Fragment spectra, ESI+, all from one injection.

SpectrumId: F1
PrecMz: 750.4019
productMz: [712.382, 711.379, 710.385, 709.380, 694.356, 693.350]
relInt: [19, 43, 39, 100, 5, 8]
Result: Tentative formulas, best first: C32H65NO16P+ 0.10. Retention 13.6 min.

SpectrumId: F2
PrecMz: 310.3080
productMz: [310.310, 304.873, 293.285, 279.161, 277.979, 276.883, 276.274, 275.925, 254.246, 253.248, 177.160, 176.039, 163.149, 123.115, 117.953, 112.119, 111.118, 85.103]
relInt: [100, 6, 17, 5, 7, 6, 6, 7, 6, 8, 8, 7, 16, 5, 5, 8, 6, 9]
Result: Tentative composition C20H40NO+. This scan alone may not settle the call. Retention 10.4 min.

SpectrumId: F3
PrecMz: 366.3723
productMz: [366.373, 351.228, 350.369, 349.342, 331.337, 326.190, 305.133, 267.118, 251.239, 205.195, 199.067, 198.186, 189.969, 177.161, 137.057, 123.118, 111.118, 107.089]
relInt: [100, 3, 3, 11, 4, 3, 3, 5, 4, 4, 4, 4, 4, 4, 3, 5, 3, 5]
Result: Tentative composition C24H48NO+. Retention 12.2 min.

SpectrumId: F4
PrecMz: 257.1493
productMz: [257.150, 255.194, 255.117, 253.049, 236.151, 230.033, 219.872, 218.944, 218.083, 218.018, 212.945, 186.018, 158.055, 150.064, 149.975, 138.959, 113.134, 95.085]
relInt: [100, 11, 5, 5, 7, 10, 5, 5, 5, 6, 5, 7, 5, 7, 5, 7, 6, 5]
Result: Not annotated. Retention 6.0 min.

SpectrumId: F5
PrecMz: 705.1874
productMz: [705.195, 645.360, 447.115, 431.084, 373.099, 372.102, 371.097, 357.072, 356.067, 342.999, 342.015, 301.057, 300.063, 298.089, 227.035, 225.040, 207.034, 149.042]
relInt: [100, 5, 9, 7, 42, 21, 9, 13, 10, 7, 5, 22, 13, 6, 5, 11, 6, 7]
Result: Tentative formulas, best first: C29H37O20+ 0.44. Retention 13.8 min.

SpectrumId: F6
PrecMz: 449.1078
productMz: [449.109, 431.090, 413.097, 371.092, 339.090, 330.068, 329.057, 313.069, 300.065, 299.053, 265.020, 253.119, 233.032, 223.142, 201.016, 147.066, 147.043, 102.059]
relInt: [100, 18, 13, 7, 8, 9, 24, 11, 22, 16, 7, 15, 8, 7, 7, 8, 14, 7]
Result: Composition C21H21O11+; not identified further. Retention 2.1 min.

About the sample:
Source: Citrus sinensis
Acquired on: maXis 4G
Run details: extract: ethanol (100%); material: leaf
Data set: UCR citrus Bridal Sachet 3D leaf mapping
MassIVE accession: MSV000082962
